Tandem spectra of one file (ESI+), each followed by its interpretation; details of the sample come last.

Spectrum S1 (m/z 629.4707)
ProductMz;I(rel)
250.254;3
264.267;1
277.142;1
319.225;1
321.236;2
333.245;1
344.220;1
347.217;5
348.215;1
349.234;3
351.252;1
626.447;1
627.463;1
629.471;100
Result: Best ion formula, uncertain: C37H66NaO6+. Retention 9.2 min.
Assigned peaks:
  629.471 precursor
  349.234 C19H34NaO4+
  347.217 C19H32NaO4+

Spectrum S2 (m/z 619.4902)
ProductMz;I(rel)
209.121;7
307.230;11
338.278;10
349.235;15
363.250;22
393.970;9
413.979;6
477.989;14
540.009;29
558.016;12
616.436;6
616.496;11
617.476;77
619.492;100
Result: Best ion formula, uncertain: C38H67O6+. A better scan would help confirm this. Retention 9.3 min.

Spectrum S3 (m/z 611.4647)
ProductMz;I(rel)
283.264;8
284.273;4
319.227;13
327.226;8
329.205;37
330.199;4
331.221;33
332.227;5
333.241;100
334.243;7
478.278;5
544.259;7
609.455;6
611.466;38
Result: Ion C39H63O5+, likely [M+H]+ of C39H62O5; structure open. (p = 0.74). Retention 9.6 min.
Assigned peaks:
  611.466 precursor
  333.241 C21H33O3+
  319.227 C20H31O3+
  283.264 C18H35O2+

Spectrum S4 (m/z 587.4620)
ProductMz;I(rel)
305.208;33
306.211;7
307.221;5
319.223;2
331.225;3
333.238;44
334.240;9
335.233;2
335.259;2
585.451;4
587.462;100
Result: Ion C35H64NaO5+, likely [M+Na]+ of C35H64O5; structure open. (p = 0.80). Retention 9.4 min.
Assigned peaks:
  587.462 precursor
  333.238 C19H34NaO3+
  331.225 C19H32NaO3+
  319.223 C18H32NaO3+
  305.208 C17H30NaO3+

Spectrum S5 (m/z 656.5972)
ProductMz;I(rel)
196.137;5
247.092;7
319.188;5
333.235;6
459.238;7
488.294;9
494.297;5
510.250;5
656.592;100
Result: Composition C41H79NNaO3+; not identified further. Another ion of the same compound would help confirm this. Retention 11.0 min.

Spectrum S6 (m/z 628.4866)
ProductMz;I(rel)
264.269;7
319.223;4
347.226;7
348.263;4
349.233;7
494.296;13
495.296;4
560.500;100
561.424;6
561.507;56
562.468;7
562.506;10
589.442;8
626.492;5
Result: Best ion formula, uncertain: C37H67NNaO5+. Another ion of the same compound would help confirm this. (p = 0.77). Retention 9.5 min.
Assigned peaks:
  349.233 C19H34NaO4+
  264.269 C18H34N+

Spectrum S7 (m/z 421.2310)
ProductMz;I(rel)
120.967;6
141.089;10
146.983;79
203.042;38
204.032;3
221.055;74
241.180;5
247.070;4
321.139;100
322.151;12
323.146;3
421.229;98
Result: Composition C18H39NaO7P+; not identified further. Class: Organic phosphoric acids and derivatives. (p = 1.00). Retention 10.6 min.
Assigned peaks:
  421.229 precursor
  247.070 C8H17NaO5P+
  241.180 C14H25O3+
  221.055 C6H15NaO5P+
  141.089 C6H14NaO2+
  120.967 C2H2O4P+

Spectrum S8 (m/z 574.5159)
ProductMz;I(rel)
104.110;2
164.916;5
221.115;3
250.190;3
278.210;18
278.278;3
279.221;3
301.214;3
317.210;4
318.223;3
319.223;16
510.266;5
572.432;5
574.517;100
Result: Composition C35H69NNaO3+; not identified further. Another ion of the same compound would help confirm this. Retention 9.6 min.

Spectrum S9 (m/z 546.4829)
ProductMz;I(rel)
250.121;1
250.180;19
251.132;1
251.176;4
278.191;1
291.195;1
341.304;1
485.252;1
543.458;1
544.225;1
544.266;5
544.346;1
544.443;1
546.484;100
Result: Probably Cer 35:4;O2, C35H63NO3, as [M+H]+. A better scan would help confirm this. (p = 0.71). Retention 9.2 min.
Assigned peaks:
  546.484 precursor
  341.304 C21H41O3+
  291.195 C18H27O3+
  250.180 C15H24NO2+

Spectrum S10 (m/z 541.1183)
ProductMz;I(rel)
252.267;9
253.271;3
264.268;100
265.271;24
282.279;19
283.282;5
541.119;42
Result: Likely siloxane background ion. A better scan would help confirm this. (p = 0.93). Retention 9.4 min.

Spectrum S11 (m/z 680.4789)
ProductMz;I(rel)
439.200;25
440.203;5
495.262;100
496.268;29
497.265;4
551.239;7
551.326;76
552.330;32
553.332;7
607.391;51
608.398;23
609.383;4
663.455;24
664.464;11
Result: Likely Tris(2,4-di-tert-butylphenyl)phosphate, CC(C)(C)c1ccc(OP(=O)(Oc2ccc(C(C)(C)C)cc2C(C)(C)C)Oc2ccc(C(C)(C)C)cc2C(C)(C)C)c(C(C)(C)C)c1 (C42H63O4P, [M+NH4]+). (p = 0.79). Retention 9.9 min.
Candidates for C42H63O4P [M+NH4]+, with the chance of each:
  Tris(2,4-di-tert-butylphenyl)phosphate, CC(C)(C)c1ccc(OP(=O)(Oc2ccc(C(C)(C)C)cc2C(C)(C)C)Oc2ccc(C(C)(C)C)cc2C(C)(C)C)c(C(C)(C)C)c1 (79%)
  none of these (21%)
Assigned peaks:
  663.455 C42H64O4P+
  607.391 C38H56O4P+
  551.326 C34H48O4P+
  495.262 C30H40O4P+
  439.200 C26H32O4P+

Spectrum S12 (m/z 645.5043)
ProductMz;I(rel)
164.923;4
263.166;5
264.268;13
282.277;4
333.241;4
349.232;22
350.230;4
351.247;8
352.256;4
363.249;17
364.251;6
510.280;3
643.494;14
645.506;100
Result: Best ion formula, uncertain: C38H70NaO6+. A better scan would help confirm this. Retention 9.4 min.

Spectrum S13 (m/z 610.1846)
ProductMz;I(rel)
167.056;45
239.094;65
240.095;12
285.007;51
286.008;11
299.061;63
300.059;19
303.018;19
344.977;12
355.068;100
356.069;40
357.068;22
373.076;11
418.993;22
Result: Likely siloxane background ion. (p = 0.95). Retention 9.8 min.

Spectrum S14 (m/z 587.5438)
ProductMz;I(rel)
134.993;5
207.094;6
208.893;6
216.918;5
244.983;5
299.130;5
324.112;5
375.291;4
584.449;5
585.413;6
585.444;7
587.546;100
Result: Likely inorganic or metal-containing ion. A better scan would help confirm this. (p = 0.78). Retention 10.6 min.

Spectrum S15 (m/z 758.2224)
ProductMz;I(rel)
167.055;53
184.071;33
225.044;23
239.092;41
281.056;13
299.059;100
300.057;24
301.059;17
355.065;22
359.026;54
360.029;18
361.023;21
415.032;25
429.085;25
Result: Likely siloxane background ion. (p = 0.95). Retention 11.1 min.

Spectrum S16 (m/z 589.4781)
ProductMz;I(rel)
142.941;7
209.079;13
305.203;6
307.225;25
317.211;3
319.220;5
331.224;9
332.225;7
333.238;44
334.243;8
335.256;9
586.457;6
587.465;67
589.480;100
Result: Ion C35H66NaO5+, likely [M+Na]+ of C35H66O5; structure open. A better scan would help confirm this. (p = 0.84). Retention 9.4 min.
Assigned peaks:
  589.480 precursor
  333.238 C19H34NaO3+
  331.224 C19H32NaO3+
  209.079 C9H14NaO4+

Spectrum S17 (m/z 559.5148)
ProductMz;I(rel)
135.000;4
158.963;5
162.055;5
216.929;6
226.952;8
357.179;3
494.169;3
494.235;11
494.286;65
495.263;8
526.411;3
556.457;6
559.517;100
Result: Likely inorganic or metal-containing ion. A better scan would help confirm this. (p = 0.78). Retention 9.8 min.

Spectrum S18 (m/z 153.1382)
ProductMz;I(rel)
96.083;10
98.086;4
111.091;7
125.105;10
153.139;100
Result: Best ion formula, uncertain: C9H17N2+. A better scan would help confirm this. Retention 10.3 min.

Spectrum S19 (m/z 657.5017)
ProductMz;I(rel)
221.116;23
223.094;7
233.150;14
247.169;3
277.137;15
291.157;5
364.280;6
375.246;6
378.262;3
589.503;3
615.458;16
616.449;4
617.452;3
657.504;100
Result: Best ion formula, uncertain: C39H70NaO6+. A better scan would help confirm this. (p = 0.63). Retention 9.6 min.
Assigned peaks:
  657.504 precursor
  615.458 C36H64NaO6+
  233.150 C13H22NaO2+
  223.094 C10H16NaO4+

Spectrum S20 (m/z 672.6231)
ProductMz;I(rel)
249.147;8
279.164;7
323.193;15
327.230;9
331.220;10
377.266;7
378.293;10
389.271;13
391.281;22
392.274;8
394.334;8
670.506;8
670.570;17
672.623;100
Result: Composition C42H83NNaO3+; not identified further. Another ion of the same compound would help confirm this. Retention 9.7 min.

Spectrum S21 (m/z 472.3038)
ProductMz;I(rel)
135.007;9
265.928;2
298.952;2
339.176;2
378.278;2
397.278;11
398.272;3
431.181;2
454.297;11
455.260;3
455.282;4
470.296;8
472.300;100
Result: [M+Na]+ of C26H43NO5; probably glycodeoxycholic acid, CC(CCC(=O)NCC(=O)O)C1CCC2C3CCC4CC(O)CCC4(C)C3CC(O)C12C or a near isomer. Class: Steroids and steroid derivatives. A better scan would help confirm this. (p = 0.74). Retention 11.1 min.
Candidates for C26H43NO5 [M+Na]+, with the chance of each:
  glycodeoxycholic acid, CC(CCC(=O)NCC(=O)O)C1CCC2C3CCC4CC(O)CCC4(C)C3CC(O)C12C (8%)
  Glycohyodeoxycholic acid, CC(CCC(=O)NCC(=O)O)C1CCC2C3CC(O)C4CC(O)CCC4(C)C3CCC12C (5%)
  CC(CCC(=O)NCC(=O)O)C1CCC2C3C(O)CC4CCCCC4(C)C3CC(O)C12C (in silico) (4%)
  none of these (83%)
Assigned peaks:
  454.297 C26H41NNaO4+
  398.272 C25H36NO3+

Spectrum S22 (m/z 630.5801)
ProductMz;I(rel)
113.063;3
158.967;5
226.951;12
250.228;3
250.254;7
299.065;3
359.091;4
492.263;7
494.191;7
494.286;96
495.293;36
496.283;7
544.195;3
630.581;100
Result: Best ion formula, uncertain: C39H77NNaO3+. A better scan would help confirm this. Some main peaks are unassigned, so the spectrum may be mixed. Retention 11.1 min.

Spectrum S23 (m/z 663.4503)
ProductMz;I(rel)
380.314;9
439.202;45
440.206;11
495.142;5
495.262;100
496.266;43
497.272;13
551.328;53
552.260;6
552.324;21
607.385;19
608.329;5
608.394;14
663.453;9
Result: Likely Tris(2,4-di-tert-butylphenyl)phosphate, CC(C)(C)c1ccc(OP(=O)(Oc2ccc(C(C)(C)C)cc2C(C)(C)C)Oc2ccc(C(C)(C)C)cc2C(C)(C)C)c(C(C)(C)C)c1 (C42H63O4P, [M+H]+). Class: Organic phosphoric acids and derivatives. (p = 0.82). Retention 9.8 min.
Candidates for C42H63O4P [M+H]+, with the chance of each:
  Tris(2,4-di-tert-butylphenyl)phosphate, CC(C)(C)c1ccc(OP(=O)(Oc2ccc(C(C)(C)C)cc2C(C)(C)C)Oc2ccc(C(C)(C)C)cc2C(C)(C)C)c(C(C)(C)C)c1 (82%)
  none of these (18%)
Assigned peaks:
  663.453 precursor
  551.328 C34H48O4P+
  495.262 C30H40O4P+
  439.202 C26H32O4P+

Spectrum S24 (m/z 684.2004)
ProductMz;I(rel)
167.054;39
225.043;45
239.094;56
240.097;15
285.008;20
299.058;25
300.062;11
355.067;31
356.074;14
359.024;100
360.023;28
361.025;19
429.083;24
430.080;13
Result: Likely siloxane background ion. (p = 0.95). Retention 10.3 min.

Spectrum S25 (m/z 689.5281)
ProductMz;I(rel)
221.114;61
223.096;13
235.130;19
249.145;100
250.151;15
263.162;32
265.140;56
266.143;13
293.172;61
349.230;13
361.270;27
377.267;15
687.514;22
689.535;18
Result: Best ion formula, uncertain: C40H74NaO7+. Retention 9.3 min.
Assigned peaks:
  689.535 precursor
  361.270 C21H38NaO3+
  293.172 C15H26NaO4+
  265.140 C13H22NaO4+
  263.162 C14H24NaO3+
  249.145 C13H22NaO3+
  235.130 C12H20NaO3+
  221.114 C11H18NaO3+

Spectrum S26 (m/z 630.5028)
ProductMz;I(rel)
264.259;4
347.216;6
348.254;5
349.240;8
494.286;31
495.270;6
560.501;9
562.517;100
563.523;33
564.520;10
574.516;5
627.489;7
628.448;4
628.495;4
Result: Likely inorganic or metal-containing ion. (p = 0.80). Retention 9.6 min.

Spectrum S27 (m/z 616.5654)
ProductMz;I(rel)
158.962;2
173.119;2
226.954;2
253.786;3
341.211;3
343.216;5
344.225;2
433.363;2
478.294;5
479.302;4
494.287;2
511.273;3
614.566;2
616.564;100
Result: Best ion formula, uncertain: C40H74NO3+. A better scan would help confirm this. Retention 10.6 min.

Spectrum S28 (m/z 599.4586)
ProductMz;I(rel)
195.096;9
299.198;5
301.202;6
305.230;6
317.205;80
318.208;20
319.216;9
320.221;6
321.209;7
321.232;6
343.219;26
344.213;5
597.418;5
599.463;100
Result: Best ion formula, uncertain: C38H63O5+. A better scan would help confirm this. Some main peaks are unassigned, so the spectrum may be mixed. Retention 9.1 min.

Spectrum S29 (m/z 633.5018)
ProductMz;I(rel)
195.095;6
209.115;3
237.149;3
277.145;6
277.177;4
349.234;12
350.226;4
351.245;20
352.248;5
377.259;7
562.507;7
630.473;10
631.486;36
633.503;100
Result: Best ion formula, uncertain: C39H69O6+. A better scan would help confirm this. Retention 9.4 min.

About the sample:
Source given for the study: animalia
MS platform: maXis
Preparation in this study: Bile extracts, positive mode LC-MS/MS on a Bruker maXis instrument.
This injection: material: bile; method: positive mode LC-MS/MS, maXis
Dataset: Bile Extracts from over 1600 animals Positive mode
Tags: Bile Acids, Animals, Bile Salts
